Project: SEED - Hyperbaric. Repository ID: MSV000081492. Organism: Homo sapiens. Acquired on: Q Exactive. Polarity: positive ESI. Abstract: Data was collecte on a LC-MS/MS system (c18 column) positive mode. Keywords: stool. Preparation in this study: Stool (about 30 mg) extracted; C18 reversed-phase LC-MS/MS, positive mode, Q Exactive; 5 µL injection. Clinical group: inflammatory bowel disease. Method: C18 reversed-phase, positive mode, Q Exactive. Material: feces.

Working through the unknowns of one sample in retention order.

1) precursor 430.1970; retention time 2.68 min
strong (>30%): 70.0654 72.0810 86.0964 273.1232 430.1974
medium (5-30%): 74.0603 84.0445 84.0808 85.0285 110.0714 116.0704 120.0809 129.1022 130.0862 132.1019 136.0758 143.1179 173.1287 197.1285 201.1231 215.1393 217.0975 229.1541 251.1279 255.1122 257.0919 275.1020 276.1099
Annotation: Best ion formula, uncertain: C22H28N3O6+. Confidence 0.56.
Fragment ions: m/z 70.0654 C4H8N+; m/z 72.0810 C4H10N+; m/z 74.0603 C3H8NO+; m/z 84.0445 C4H6NO+; m/z 84.0808 C5H10N+; m/z 85.0285 C4H5O2+; m/z 86.0964 C5H12N+; m/z 110.0714 C5H8N3+; m/z 116.0704 C5H10NO2+; m/z 120.0809 C8H10N+; m/z 129.1022 C6H13N2O+; m/z 130.0862 C6H12NO2+; m/z 132.1019 C6H14NO2+; m/z 136.0758 C8H10NO+; m/z 143.1179 C7H15N2O+; m/z 173.1287 C8H17N2O2+; m/z 197.1285 C10H17N2O2+; m/z 201.1231 C9H17N2O3+; m/z 215.1393 C10H19N2O3+; m/z 217.0975 C12H13N2O2+; m/z 229.1541 C11H21N2O3+; m/z 251.1279 C14H19O4+; m/z 255.1122 C15H15N2O2+; m/z 257.0919 C14H13N2O3+; m/z 273.1232 C15H17N2O3+; m/z 275.1020 C14H15N2O4+; m/z 276.1099 C14H16N2O4+•; m/z 430.1974 precursor

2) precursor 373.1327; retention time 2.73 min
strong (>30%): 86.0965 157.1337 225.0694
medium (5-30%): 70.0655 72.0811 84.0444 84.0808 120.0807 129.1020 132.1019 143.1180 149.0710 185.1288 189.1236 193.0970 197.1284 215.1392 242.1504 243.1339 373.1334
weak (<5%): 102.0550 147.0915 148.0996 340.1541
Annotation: Tentative formulas, best first: C17H23ClFN2O4+, score 0.87. Under C17H23ClFN2O4+: peaks explained: 243.1339 C11H19N2O4+, 225.0694 C9H15ClFO3+, 215.1392 C10H19N2O3+, 197.1284 C10H17N2O2+, 193.0970 C10H13N2O2+, 189.1236 C8H17N2O3+, 185.1288 C9H17N2O2+, 157.1337 C8H17N2O+, 149.0710 C8H9N2O+, 147.0915 C9H11N2+, 143.1180 C7H15N2O+, 132.1019 C6H14NO2+, 129.1020 C6H13N2O+, 120.0807 C8H10N+, 102.0550 C4H8NO2+, 86.0965 C5H12N+, 84.0808 C5H10N+, 84.0444 C4H6NO+, 72.0811 C4H10N+, 70.0655 C4H8N+.

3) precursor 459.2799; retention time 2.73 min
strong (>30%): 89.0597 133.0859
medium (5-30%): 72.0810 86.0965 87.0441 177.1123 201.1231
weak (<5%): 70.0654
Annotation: Low-mass fragments fit 133.0859 C6H13O3+, 89.0597 C4H9O2+, 87.0441 C4H7O2+, 86.0965 C5H12N+, 72.0810 C4H10N+.

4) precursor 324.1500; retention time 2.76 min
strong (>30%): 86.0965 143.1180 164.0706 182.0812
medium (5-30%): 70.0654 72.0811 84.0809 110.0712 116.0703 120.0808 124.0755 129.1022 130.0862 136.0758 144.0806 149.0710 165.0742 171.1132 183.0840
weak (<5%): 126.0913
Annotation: Low-mass fragments fit 171.1132 C8H15N2O2+, 144.0806 C10H10N+, 143.1180 C7H15N2O+, 129.1022 C6H13N2O+, 124.0755 C7H10NO+, 120.0808 C8H10N+, 116.0703 C5H10NO2+, 110.0712 C5H8N3+, 86.0965 C5H12N+, 84.0809 C5H10N+, 72.0811 C4H10N+, 70.0654 C4H8N+.

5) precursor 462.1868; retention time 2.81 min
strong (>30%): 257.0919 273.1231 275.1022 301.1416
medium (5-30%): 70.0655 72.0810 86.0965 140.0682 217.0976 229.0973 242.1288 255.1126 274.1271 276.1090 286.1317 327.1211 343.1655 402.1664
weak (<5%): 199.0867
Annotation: Losses from the precursor: C2H4O2 to 402.1664. Low-mass fragments fit 86.0965 C5H12N+, 72.0810 C4H10N+, 70.0655 C4H8N+.

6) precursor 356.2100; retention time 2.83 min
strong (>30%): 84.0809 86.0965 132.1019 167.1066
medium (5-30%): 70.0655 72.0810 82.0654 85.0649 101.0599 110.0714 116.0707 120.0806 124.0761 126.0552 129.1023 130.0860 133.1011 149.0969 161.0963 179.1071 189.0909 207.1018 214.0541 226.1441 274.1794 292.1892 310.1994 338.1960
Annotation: Low-mass fragments fit 133.1011 C10H13+, 132.1019 C6H14NO2+, 130.0860 C6H12NO2+, 129.1023 C6H13N2O+, 126.0552 C6H8NO2+, 124.0761 C7H10NO+, 120.0806 C8H10N+, 116.0707 C5H10NO2+, 110.0714 C5H8N3+, 101.0599 C5H9O2+, 86.0965 C5H12N+, 85.0649 C5H9O+, 84.0809 C5H10N+, 82.0654 C5H8N+, 72.0810 C4H10N+, 70.0655 C4H8N+. Tentative formulas, best first: C15H34NO6S+, score 0.19.

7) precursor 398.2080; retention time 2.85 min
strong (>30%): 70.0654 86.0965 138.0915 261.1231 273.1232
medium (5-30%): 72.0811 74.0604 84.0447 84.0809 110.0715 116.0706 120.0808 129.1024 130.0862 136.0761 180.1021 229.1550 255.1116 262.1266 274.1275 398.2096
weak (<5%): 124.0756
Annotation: Low-mass fragments fit 138.0915 C8H12NO+, 136.0761 C8H10NO+, 130.0862 C6H12NO2+, 129.1024 C6H13N2O+, 120.0808 C8H10N+, 116.0706 C5H10NO2+, 110.0715 C5H8N3+, 86.0965 C5H12N+, 84.0809 C5H10N+, 84.0447 C4H6NO+, 74.0604 C3H8NO+, 72.0811 C4H10N+, 70.0654 C4H8N+. Tentative formulas, best first: C22H28N3O4+, score 0.16.

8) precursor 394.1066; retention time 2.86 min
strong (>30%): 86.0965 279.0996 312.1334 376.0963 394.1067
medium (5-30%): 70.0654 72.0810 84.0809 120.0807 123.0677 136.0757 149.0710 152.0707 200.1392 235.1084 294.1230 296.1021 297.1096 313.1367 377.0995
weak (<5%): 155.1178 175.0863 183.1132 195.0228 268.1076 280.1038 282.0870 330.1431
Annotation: Losses from the precursor: H2O to 376.0963. Tentative formulas, best first: C17H20N3O6S+, score 0.88. If right, neutral C17H19N3O6S, [M+H]+. Under C17H20N3O6S+: main product ions: 376.0963 C17H18N3O5S+, 312.1334 C17H18N3O3+, 296.1021 C16H14N3O3+, 294.1230 C17H16N3O2+, 282.0870 C15H12N3O3+, 268.1076 C15H14N3O2+, 235.1084 C12H15N2O3+, 183.1132 C9H15N2O2+, 175.0863 C10H11N2O+, 155.1178 C8H15N2O+, 152.0707 C8H10NO2+, 149.0710 C8H9N2O+, 136.0757 C8H10NO+, 120.0807 C8H10N+, 86.0965 C5H12N+, 84.0809 C5H10N+, 72.0810 C4H10N+, 70.0654 C4H8N+.

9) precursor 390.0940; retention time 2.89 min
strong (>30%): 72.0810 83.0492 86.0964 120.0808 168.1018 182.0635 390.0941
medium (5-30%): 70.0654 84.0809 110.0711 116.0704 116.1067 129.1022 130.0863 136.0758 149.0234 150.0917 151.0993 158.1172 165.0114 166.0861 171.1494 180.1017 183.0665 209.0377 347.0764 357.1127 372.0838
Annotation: Best ion formula, uncertain: C18H20N3O3S2+. Confidence 0.57.
Fragment ions: m/z 70.0654 C4H8N+; m/z 72.0810 C4H10N+; m/z 83.0492 C5H7O+; m/z 84.0809 C5H10N+; m/z 86.0964 C5H12N+; m/z 110.0711 C5H8N3+; m/z 116.0704 C5H10NO2+; m/z 116.1067 C6H14NO+; m/z 120.0808 C8H10N+; m/z 129.1022 C6H13N2O+; m/z 130.0863 C6H12NO2+; m/z 136.0758 C8H10NO+; m/z 149.0234 C8H5O3+; m/z 150.0917 C9H12NO+; m/z 151.0993 C9H13NO+•; m/z 165.0114 C7H5N2OS+; m/z 166.0861 C9H12NO2+; m/z 168.1018 C9H14NO2+; m/z 180.1017 C10H14NO2+; m/z 182.0635 C9H12NOS+; m/z 372.0838 C18H18N3O2S2+ (H2O lost); m/z 390.0941 precursor

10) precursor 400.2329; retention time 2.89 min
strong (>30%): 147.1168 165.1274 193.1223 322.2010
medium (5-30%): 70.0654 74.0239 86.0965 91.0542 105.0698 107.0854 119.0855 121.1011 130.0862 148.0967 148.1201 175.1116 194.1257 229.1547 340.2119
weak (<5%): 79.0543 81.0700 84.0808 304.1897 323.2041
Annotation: Likely formula C20H33NO7 ([M+H]+, ion C20H34NO7+). Confidence 0.74.
Fragment ions: m/z 70.0654 C4H8N+; m/z 74.0239 C2H4NO2+; m/z 79.0543 C6H7+; m/z 81.0700 C6H9+; m/z 84.0808 C5H10N+; m/z 86.0965 C5H12N+; m/z 91.0542 C7H7+; m/z 105.0698 C8H9+; m/z 107.0854 C8H11+; m/z 119.0855 C9H11+; m/z 121.1011 C9H13+; m/z 130.0862 C6H12NO2+; m/z 147.1168 C11H15+; m/z 148.0967 C6H14NO3+; m/z 165.1274 C11H17O+; m/z 175.1116 C12H15O+; m/z 193.1223 C12H17O2+; m/z 304.1897 C18H26NO3+ (C2H8O4 lost); m/z 322.2010 C18H28NO4+ (C2H6O3 lost); m/z 340.2119 C18H30NO5+ (C2H4O2 lost)

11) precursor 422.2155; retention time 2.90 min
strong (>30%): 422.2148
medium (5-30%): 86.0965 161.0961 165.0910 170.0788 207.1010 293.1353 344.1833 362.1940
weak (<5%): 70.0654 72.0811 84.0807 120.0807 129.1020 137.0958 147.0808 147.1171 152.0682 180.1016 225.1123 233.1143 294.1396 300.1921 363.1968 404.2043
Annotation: Best ion formula, uncertain: C20H33NNaO7+. Another ion of the same compound would help confirm this. Confidence 0.72.
Fragment ions: m/z 70.0654 C4H8N+; m/z 72.0811 C4H10N+; m/z 84.0807 C5H10N+; m/z 86.0965 C5H12N+; m/z 120.0807 C8H10N+; m/z 137.0958 C9H13O+; m/z 147.0808 C10H11O+; m/z 147.1171 C11H15+; m/z 152.0682 C6H11NNaO2+; m/z 161.0961 C11H13O+; m/z 165.0910 C10H13O2+; m/z 170.0788 C6H13NNaO3+; m/z 180.1016 C10H14NO2+; m/z 207.1010 C12H15O3+; m/z 225.1123 C12H17O4+; m/z 233.1143 C12H18NaO3+; m/z 293.1353 C14H22NaO5+; m/z 344.1833 C18H27NNaO4+ (C2H6O3 lost); m/z 362.1940 C18H29NNaO5+ (C2H4O2 lost); m/z 404.2043 C20H31NNaO6+ (H2O lost); m/z 422.2148 precursor

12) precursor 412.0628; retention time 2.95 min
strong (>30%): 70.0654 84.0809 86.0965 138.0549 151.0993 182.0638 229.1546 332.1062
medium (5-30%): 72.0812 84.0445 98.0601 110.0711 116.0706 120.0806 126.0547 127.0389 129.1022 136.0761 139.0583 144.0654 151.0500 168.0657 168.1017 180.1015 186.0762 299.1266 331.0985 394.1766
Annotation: Losses from the precursor: SO3 to 332.1062. Tentative formulas, best first: C16H18N3O6S2+, score 0.84. If right, neutral C16H17N3O6S2, [M+H]+. Under C16H18N3O6S2+: peaks explained: 332.1062 C16H18N3O3S+, 186.0762 C8H12NO4+, 182.0638 C9H12NOS+, 180.1015 C10H14NO2+, 168.1017 C9H14NO2+, 168.0657 C8H10NO3+, 151.0500 C7H7N2O2+, 144.0654 C6H10NO3+, 138.0549 C7H8NO2+, 136.0761 C8H10NO+, 129.1022 C6H13N2O+, 127.0389 C6H7O3+, 126.0547 C6H8NO2+, 120.0806 C8H10N+, 116.0706 C5H10NO2+, 110.0711 C5H8N3+, 98.0601 C5H8NO+, 86.0965 C5H12N+, 84.0809 C5H10N+, 84.0445 C4H6NO+, 72.0812 C4H10N+, 70.0654 C4H8N+.

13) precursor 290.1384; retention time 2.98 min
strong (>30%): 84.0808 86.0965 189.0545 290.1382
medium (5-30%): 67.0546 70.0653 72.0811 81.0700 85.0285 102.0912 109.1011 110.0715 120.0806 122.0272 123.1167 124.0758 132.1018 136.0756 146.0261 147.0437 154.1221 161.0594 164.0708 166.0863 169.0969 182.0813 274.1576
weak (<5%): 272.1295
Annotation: [M+H]+ of C16H19NO4; best candidate, uncertain: O=C(C=CC=Cc1ccc(O)c(O)c1)N1CCC(O)CC1. Confidence 0.57.
Ranked candidates for C16H19NO4 [M+H]+: O=C(C=CC=Cc1ccc(O)c(O)c1)N1CCC(O)CC1, p=0.57; O=C(C=CC=Cc1ccc(O)c(O)c1)N1CCCC(O)C1 (in silico), p=0.03; none of these, p=0.40
Fragment ions: m/z 67.0546 C5H7+; m/z 70.0653 C4H8N+; m/z 72.0811 C4H10N+; m/z 81.0700 C6H9+; m/z 84.0808 C5H10N+; m/z 85.0285 C4H5O2+; m/z 86.0965 C5H12N+; m/z 102.0912 C5H12NO+; m/z 109.1011 C8H13+; m/z 120.0806 C8H10N+; m/z 123.1167 C9H15+; m/z 124.0758 C7H10NO+; m/z 132.1018 C6H14NO2+; m/z 136.0756 C8H10NO+; m/z 147.0437 C9H7O2+; m/z 154.1221 C9H16NO+; m/z 161.0594 C10H9O2+; m/z 164.0708 C9H10NO2+; m/z 166.0863 C9H12NO2+; m/z 182.0813 C9H12NO3+; m/z 189.0545 C11H9O3+; m/z 290.1382 precursor

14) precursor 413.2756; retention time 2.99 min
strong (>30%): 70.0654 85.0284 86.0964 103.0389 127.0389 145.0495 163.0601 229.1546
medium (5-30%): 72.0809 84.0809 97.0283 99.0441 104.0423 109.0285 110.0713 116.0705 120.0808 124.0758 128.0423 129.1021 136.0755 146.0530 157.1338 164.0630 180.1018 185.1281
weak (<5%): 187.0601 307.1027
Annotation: Likely formula C20H36N4O5 ([M+H]+, ion C20H37N4O5+). This scan alone may not settle the call. Confidence 0.90.
Fragment ions: m/z 70.0654 C4H8N+; m/z 72.0809 C4H10N+; m/z 84.0809 C5H10N+; m/z 85.0284 C4H5O2+; m/z 86.0964 C5H12N+; m/z 97.0283 C5H5O2+; m/z 99.0441 C5H7O2+; m/z 103.0389 C4H7O3+; m/z 109.0285 C6H5O2+; m/z 110.0713 C5H8N3+; m/z 116.0705 C5H10NO2+; m/z 120.0808 C8H10N+; m/z 124.0758 C7H10NO+; m/z 127.0389 C6H7O3+; m/z 129.1021 C6H13N2O+; m/z 136.0755 C8H10NO+; m/z 145.0495 C6H9O4+; m/z 157.1338 C8H17N2O+; m/z 163.0601 C6H11O5+; m/z 180.1018 C10H14NO2+; m/z 185.1281 C9H17N2O2+; m/z 187.0601 C8H11O5+; m/z 229.1546 C11H21N2O3+

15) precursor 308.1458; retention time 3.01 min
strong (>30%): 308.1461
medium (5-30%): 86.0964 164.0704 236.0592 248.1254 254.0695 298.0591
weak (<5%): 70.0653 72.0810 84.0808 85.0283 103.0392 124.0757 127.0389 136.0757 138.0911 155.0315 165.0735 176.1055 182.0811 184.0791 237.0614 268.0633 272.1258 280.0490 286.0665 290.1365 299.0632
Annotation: Losses from the precursor: H2O to 290.1365, 2 H2O to 272.1258, C2H4O2 to 248.1254. Low-mass fragments fit 138.0911 C8H12NO+, 136.0757 C8H10NO+, 127.0389 C6H7O3+, 124.0757 C7H10NO+, 103.0392 C4H7O3+, 86.0964 C5H12N+, 85.0283 C4H5O2+, 84.0808 C5H10N+, 72.0810 C4H10N+, 70.0653 C4H8N+.

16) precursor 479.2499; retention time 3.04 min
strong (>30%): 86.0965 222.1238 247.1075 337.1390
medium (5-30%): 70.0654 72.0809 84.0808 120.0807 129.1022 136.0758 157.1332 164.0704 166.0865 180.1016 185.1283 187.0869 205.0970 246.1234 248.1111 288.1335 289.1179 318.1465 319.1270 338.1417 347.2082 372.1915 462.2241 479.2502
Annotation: Best ion formula, uncertain: C23H35N4O7+. Confidence 0.53.
Fragment ions: m/z 70.0654 C4H8N+; m/z 72.0809 C4H10N+; m/z 84.0808 C5H10N+; m/z 86.0965 C5H12N+; m/z 120.0807 C8H10N+; m/z 129.1022 C6H13N2O+; m/z 136.0758 C8H10NO+; m/z 157.1332 C8H17N2O+; m/z 164.0704 C9H10NO2+; m/z 166.0865 C9H12NO2+; m/z 180.1016 C10H14NO2+; m/z 185.1283 C9H17N2O2+; m/z 187.0869 C11H11N2O+; m/z 205.0970 C11H13N2O2+; m/z 222.1238 C11H16N3O2+; m/z 246.1234 C13H16N3O2+; m/z 247.1075 C13H15N2O3+; m/z 288.1335 C15H18N3O3+; m/z 289.1179 C15H17N2O4+; m/z 337.1390 C16H21N2O6+; m/z 347.2082 C18H27N4O3+; m/z 372.1915 C20H26N3O4+; m/z 462.2241 C23H32N3O7+ (NH3 lost); m/z 479.2502 precursor

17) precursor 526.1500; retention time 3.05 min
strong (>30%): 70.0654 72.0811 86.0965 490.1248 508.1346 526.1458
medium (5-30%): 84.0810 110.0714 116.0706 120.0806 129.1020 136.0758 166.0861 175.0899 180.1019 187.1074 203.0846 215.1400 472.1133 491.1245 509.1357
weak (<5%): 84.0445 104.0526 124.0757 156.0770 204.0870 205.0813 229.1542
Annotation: Low-mass fragments fit 156.0770 C6H10N3O2+, 136.0758 C8H10NO+, 129.1020 C6H13N2O+, 124.0757 C7H10NO+, 120.0806 C8H10N+, 116.0706 C5H10NO2+, 110.0714 C5H8N3+, 86.0965 C5H12N+, 84.0810 C5H10N+, 84.0445 C4H6NO+, 72.0811 C4H10N+, 70.0654 C4H8N+.

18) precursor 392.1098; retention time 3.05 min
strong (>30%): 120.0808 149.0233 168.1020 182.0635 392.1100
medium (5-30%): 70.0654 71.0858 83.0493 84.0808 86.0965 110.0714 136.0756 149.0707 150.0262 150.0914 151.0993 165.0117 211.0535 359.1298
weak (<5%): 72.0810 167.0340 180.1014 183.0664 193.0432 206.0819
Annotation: Tentative formulas, best first: C18H22N3O3S2+, score 0.83. If right, neutral C18H21N3O3S2, [M+H]+. Under C18H22N3O3S2+: peaks explained: 206.0819 C11H12NO3+, 193.0432 C9H9N2OS+, 182.0635 C9H12NOS+, 180.1014 C10H14NO2+, 168.1020 C9H14NO2+, 165.0117 C7H5N2OS+, 150.0914 C9H12NO+, 149.0707 C8H9N2O+, 149.0233 C8H5O3+, 136.0756 C8H10NO+, 120.0808 C8H10N+, 110.0714 C5H8N3+, 86.0965 C5H12N+, 84.0808 C5H10N+, 83.0493 C5H7O+, 72.0810 C4H10N+, 71.0858 C5H11+, 70.0654 C4H8N+.

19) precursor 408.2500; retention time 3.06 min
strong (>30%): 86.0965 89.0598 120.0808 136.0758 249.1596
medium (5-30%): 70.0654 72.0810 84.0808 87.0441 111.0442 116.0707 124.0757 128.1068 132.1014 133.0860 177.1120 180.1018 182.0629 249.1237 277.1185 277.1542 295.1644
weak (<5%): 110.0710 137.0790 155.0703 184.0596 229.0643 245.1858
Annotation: [M+H]+ of C21H33N3O5; a weak lead is Tyr-Leu-Ile, CCC(C)C(NC(=O)C(CC(C)C)NC(=O)C(N)Cc1ccc(O)cc1)C(=O)O or something close to it. Confidence 0.52.
Fragment ions: m/z 70.0654 C4H8N+; m/z 72.0810 C4H10N+; m/z 84.0808 C5H10N+; m/z 86.0965 C5H12N+; m/z 87.0441 C4H7O2+; m/z 110.0710 C5H8N3+; m/z 111.0442 C6H7O2+; m/z 116.0707 C5H10NO2+; m/z 120.0808 C8H10N+; m/z 124.0757 C7H10NO+; m/z 128.1068 C7H14NO+; m/z 132.1014 C6H14NO2+; m/z 136.0758 C8H10NO+; m/z 155.0703 C8H11O3+; m/z 180.1018 C10H14NO2+; m/z 184.0596 C8H10NO4+; m/z 245.1858 C12H25N2O3+; m/z 249.1237 C13H17N2O3+; m/z 249.1596 C14H21N2O2+; m/z 277.1185 C14H17N2O4+; m/z 277.1542 C15H21N2O3+; m/z 295.1644 C15H23N2O4+
